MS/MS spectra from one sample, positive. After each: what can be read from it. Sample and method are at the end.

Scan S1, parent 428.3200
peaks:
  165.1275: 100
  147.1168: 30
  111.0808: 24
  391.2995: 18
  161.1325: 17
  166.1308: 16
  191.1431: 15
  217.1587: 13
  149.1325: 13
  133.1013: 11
Candidate ion formulas, none certain: C24H46NO3S+ 0.81. Top candidate: [M+H]+ of C24H45NO3S. If C24H46NO3S+: fragment formulas: 217.1587 C15H21O+, 191.1431 C13H19O+, 165.1275 C11H17O+, 161.1325 C12H17+, 149.1325 C11H17+, 147.1168 C11H15+, 133.1013 C10H13+, 111.0808 C7H11O+. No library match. tR 42.5 min.

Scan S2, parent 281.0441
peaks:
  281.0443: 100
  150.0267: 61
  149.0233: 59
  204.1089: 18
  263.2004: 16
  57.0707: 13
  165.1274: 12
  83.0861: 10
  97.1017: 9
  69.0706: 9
Small ions: 97.1017 C7H13+, 83.0861 C6H11+, 69.0706 C5H9+, 57.0707 C4H9+. Formula: undetermined. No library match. tR 42.6 min.

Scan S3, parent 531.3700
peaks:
  471.3470: 100  # C30H47O4+ loss of C2H4O2
  453.3363: 84  # C30H45O3+ loss of C2H6O3
  301.2162: 35  # C20H29O2+
  334.1550: 35
  513.3578: 34  # C32H49O5+ loss of H2O
  247.1442: 30
  159.0918: 30
  435.3257: 26  # C30H43O2+ loss of C2H8O4
  286.1549: 25
  306.1600: 19
Tentative composition C32H51O6+. (p = 0.58). tR 42.5 min.

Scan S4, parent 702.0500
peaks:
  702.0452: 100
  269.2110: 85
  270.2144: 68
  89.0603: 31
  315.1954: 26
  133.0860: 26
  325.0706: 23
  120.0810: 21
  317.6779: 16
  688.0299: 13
Small ions: 120.0810 C8H10N+, 89.0603 C4H9O2+. Often a marker: 120.0810 (phenylalanine immonium), 89.0603 (polyethylene glycol unit); isomers are possible. Formula: undetermined. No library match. tR 42.6 min.

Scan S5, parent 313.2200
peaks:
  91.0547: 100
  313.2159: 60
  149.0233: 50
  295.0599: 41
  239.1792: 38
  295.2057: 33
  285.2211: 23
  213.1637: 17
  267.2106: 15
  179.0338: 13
Small ions: 91.0547 C7H7+. Often a marker: 91.0547 (benzyl or tropylium); isomers are possible. Formula: undetermined. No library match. tR 42.5 min.

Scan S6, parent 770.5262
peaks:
  339.2529: 100  # C20H35O4+
  325.0706: 37
  321.2423: 36  # C20H33O3+
  89.0603: 33  # C4H9O2+
  133.0861: 32  # C6H13O3+
  325.6642: 20
  295.2268: 15  # C18H31O3+
  277.2163: 14  # C18H29O2+
  326.0739: 12
  177.1122: 9  # C8H17O4+
Ion C38H76NO14+, likely [M+NH4]+ of C38H72O14; structure open. (p = 0.76). tR 42.6 min.

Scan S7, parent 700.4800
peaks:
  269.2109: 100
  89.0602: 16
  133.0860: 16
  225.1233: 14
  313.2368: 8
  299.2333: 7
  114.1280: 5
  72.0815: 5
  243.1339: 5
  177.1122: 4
Small ions: 114.1280 C7H16N+, 89.0602 C4H9O2+, 72.0815 C4H10N+. Often a marker: 89.0602 (polyethylene glycol unit); isomers are possible. Formula: undetermined. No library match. tR 42.6 min.

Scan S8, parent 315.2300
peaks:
  315.2320: 100  # C21H31O2+ precursor
  297.2214: 56  # C21H29O+ loss of H2O
  175.1482: 33  # C13H19+
  91.0548: 20  # C7H7+
  240.1828: 17
  296.2091: 15
  173.1326: 15  # C13H17+
  187.1482: 14  # C14H19+
  243.1744: 12  # C17H23O+ loss of C4H8O
  239.1795: 11  # C18H23+ loss of C3H8O2
Tentative composition C21H31O2+. (p = 0.80). tR 42.6 min.

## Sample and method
Organism: Aspergillus nidulans
Mass spectrometer: Q Exactive
Preparation in this study: Organic solvent extracts of fungal cultures analysed by LC-MS/MS on a Q Exactive.
This injection: strain: FGSC A4; genotype: wild type; extract: organic solvent extract
Data set: Effect of HDAC inhibition on metabolome of Aspergillus nidulans and discovery of many aspercryptins
Repository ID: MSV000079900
